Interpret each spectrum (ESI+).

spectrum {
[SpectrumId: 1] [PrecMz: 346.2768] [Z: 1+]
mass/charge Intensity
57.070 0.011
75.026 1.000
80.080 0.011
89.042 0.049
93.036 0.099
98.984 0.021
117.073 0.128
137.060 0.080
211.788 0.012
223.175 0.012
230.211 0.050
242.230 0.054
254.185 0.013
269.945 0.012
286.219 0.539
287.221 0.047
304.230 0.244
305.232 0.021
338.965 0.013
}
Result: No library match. Candidate ion formulas, none certain: C19H40NO2S+, score 0.35. Mass differences fit C3H6 to 304.230. Low-mass fragments fit 137.060 C8H9O2+. RT = 1.8 min

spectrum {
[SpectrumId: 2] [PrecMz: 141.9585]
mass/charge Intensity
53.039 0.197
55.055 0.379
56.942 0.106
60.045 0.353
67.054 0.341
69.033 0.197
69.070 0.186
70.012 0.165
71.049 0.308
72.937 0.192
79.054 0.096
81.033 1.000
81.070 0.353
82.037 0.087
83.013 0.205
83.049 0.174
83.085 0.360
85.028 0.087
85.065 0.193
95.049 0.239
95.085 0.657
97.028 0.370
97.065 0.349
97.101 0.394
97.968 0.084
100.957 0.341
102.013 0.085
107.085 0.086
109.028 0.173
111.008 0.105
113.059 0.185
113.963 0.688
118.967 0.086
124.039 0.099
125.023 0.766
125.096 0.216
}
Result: Reads as iron adduct ion (FeC3H4NO2+). This scan alone may not settle the call. RT = 1.8 min

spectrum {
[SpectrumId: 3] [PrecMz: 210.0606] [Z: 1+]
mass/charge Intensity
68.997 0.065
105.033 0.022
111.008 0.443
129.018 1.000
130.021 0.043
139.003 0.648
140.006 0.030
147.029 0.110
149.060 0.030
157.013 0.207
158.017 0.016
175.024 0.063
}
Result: [M+NH4]+ of C6H8O7, probably Citric acid, O=C(O)CC(O)(CC(=O)O)C(=O)O. RT = 1.9 min.
Peak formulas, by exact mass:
68.997 C3HO2+
111.008 C5H3O3+ (loss of CH9NO4)
129.018 C5H5O4+ (loss of CH7NO3)
147.029 C5H7O5+ (loss of CH5NO2)
157.013 C6H5O5+ (loss of 2 H2O + NH3)
175.024 C6H7O6+ (loss of H2O + NH3)
Ranked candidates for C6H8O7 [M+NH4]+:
Citric acid, O=C(O)CC(O)(CC(=O)O)C(=O)O (0.83)
none of these (0.17)

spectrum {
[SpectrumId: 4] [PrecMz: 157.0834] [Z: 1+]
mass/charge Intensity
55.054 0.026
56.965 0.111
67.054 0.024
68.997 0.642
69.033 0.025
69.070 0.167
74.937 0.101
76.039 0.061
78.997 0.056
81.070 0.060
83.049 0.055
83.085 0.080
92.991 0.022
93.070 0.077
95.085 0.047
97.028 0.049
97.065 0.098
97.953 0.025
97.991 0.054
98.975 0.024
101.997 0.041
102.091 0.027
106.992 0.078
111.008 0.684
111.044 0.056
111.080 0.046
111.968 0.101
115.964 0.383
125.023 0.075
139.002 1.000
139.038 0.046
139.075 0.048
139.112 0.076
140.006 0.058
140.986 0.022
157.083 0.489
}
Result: Tentative composition C6H14NaO3+. This scan alone may not settle the call. Some main peaks are unassigned, so the spectrum may be mixed. RT = 1.9 min

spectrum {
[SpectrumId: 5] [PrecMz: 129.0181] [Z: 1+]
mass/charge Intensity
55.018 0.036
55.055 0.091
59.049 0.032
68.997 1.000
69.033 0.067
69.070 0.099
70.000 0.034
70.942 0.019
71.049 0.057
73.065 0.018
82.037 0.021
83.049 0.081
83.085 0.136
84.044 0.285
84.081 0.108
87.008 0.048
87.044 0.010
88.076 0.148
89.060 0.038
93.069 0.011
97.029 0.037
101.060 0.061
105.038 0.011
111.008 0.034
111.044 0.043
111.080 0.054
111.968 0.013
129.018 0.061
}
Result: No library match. No confident formula. Mass differences fit C2H4O2 to 68.997. Low-mass fragments fit 69.033 C4H5O+. RT = 1.9 min

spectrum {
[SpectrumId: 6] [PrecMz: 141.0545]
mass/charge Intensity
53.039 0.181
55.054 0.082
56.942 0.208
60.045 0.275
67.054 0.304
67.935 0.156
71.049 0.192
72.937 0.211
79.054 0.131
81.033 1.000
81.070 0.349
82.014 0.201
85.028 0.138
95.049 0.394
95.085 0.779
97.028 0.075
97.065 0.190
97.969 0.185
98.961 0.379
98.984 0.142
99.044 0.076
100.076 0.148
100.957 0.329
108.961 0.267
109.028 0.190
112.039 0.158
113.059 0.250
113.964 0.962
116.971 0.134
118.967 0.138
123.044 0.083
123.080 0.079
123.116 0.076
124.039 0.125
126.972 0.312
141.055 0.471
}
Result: C7H9O3+; most likely C7H8O3 as [M+H]+. No structure assigned. Some main peaks are unassigned, so the spectrum may be mixed. RT = 1.9 min

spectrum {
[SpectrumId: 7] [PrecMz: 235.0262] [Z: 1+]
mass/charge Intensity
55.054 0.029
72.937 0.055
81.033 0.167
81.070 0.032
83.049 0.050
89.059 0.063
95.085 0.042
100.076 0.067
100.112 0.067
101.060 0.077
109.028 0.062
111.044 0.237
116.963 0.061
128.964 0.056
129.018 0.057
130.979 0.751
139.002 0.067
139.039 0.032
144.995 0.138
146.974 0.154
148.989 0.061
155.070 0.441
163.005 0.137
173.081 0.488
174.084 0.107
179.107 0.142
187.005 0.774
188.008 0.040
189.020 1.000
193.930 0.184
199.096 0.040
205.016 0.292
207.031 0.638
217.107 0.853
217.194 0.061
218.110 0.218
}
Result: Reads as iron adduct ion (FeC7H15O5+). RT = 1.9 min

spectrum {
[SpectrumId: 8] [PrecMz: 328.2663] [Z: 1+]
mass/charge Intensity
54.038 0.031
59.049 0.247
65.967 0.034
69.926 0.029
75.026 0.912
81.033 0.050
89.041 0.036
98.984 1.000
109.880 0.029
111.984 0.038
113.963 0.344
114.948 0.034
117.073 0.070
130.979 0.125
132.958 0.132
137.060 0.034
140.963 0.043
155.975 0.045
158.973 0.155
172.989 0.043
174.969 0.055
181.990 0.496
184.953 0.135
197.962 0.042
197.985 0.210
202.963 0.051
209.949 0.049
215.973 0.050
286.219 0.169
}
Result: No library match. No confident formula. Mass differences fit C3H6 to 286.219. Low-mass fragments fit 81.033 C5H5O+, 59.049 C3H7O+. RT = 1.9 min

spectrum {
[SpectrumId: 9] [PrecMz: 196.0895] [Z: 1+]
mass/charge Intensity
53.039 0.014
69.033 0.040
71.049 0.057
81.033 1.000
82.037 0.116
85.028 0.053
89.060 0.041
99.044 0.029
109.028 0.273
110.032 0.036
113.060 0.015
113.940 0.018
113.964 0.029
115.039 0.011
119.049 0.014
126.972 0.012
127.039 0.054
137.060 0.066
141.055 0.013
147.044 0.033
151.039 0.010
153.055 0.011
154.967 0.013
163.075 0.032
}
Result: C7H15O6+; most likely C7H14O6 as [M+H]+. No structure assigned. The selected precursor is its M+1 isotope peak. RT = 1.9 min

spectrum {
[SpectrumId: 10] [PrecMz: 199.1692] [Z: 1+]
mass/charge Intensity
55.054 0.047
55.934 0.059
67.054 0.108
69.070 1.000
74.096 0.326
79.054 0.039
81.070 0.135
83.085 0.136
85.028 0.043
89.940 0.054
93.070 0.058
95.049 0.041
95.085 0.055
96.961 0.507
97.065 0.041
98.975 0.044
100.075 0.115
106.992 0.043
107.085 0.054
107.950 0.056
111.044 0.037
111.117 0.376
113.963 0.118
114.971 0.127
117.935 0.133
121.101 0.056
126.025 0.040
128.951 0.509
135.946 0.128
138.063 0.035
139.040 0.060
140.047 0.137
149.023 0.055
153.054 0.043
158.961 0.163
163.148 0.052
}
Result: C12H23O2+; most likely C12H22O2 as [M+H]+. No structure assigned. Some main peaks are unassigned, so the spectrum may be mixed. RT = 2.0 min

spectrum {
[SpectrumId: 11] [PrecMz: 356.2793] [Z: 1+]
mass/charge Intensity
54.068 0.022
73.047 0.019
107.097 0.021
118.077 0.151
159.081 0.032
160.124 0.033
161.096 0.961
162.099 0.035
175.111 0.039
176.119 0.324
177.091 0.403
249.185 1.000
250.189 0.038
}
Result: Tentative composition C20H38NO4+. RT = 2.0 min.
Peak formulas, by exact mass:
118.077 C9H10+•
161.096 C11H13O+
176.119 C12H16O+•
177.091 C11H13O2+

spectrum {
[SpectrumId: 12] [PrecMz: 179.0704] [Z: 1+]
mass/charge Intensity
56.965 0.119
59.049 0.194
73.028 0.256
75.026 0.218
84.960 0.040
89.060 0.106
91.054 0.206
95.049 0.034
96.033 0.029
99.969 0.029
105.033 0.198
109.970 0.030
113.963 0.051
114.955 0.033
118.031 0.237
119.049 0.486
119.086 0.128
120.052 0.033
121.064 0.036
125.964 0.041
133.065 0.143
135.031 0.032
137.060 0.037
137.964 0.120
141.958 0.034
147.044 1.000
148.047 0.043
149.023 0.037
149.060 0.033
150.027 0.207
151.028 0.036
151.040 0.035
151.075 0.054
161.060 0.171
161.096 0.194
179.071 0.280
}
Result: C10H11O3+; most likely C10H10O3 as [M+H]+. No structure assigned. RT = 2.0 min.
Peak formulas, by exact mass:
59.049 C3H7O+
73.028 C3H5O2+
91.054 C7H7+ (loss of C3H4O3)
105.033 C7H5O+ (loss of C3H6O2)
119.049 C8H7O+ (loss of C2H4O2)
133.065 C9H9O+ (loss of CH2O2)
147.044 C9H7O2+ (loss of CH4O)
151.075 C9H11O2+ (loss of CO)
161.060 C10H9O2+ (loss of H2O)
179.071 C10H11O3+ (precursor)

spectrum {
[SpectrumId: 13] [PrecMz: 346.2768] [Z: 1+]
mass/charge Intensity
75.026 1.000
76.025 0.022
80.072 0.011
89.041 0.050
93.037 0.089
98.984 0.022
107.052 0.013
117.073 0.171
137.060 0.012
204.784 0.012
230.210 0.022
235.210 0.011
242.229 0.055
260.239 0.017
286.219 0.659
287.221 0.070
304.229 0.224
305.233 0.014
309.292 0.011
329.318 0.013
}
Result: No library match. Candidate ion formulas, none certain: C19H40NO2S+, score 0.25. Mass differences fit C3H6 to 304.229. RT = 2.0 min

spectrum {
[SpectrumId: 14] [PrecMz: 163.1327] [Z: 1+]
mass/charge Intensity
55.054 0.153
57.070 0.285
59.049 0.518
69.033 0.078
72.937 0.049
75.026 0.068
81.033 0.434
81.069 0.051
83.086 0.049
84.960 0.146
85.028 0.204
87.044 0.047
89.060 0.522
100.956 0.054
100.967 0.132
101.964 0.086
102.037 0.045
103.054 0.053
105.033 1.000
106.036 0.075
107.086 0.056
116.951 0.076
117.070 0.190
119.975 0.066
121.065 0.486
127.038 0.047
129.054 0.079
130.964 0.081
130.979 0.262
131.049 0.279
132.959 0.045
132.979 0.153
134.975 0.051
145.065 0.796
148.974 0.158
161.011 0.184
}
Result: C8H19O3+; most likely C8H18O3 as [M+H]+. No structure assigned. Some main peaks are unassigned, so the spectrum may be mixed. RT = 2.0 min

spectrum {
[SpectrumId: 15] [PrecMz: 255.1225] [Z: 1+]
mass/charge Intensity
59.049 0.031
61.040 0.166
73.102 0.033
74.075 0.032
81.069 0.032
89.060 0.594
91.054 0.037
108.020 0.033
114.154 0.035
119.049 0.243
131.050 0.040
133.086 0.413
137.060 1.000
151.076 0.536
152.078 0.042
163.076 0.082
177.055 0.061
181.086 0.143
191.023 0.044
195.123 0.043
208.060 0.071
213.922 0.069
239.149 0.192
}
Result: C13H19O5+; most likely C13H18O5 as [M+H]+. No structure assigned. RT = 2.0 min.
Peak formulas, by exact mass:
89.060 C4H9O2+
119.049 C8H7O+
133.086 C6H13O3+
137.060 C8H9O2+
151.076 C9H11O2+
163.076 C10H11O2+ (loss of C3H8O3)
177.055 C10H9O3+ (loss of C3H10O2)
181.086 C10H13O3+ (loss of C3H6O2)

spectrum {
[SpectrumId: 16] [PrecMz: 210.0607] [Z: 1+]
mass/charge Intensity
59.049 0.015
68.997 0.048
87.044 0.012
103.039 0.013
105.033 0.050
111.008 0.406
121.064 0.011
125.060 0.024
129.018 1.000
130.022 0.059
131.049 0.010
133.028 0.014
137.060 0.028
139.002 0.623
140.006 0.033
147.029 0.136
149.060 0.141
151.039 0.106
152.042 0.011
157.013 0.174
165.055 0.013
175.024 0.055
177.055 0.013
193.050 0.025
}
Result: [M+NH4]+ of C6H8O7, probably Citric acid, O=C(O)CC(O)(CC(=O)O)C(=O)O. RT = 2.0 min.
Peak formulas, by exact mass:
68.997 C3HO2+
111.008 C5H3O3+ (loss of CH9NO4)
129.018 C5H5O4+ (loss of CH7NO3)
147.029 C5H7O5+ (loss of CH5NO2)
157.013 C6H5O5+ (loss of 2 H2O + NH3)
175.024 C6H7O6+ (loss of H2O + NH3)
Ranked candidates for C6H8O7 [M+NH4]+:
Citric acid, O=C(O)CC(O)(CC(=O)O)C(=O)O (0.81)
none of these (0.19)

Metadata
Organisms in the study include: Aspergillaceae sp., Meruliaceae sp.
Mass spectrometer: Q Exactive Plus
Extract: 50/50 methanol/water
Material: unwetted wood shavings
Data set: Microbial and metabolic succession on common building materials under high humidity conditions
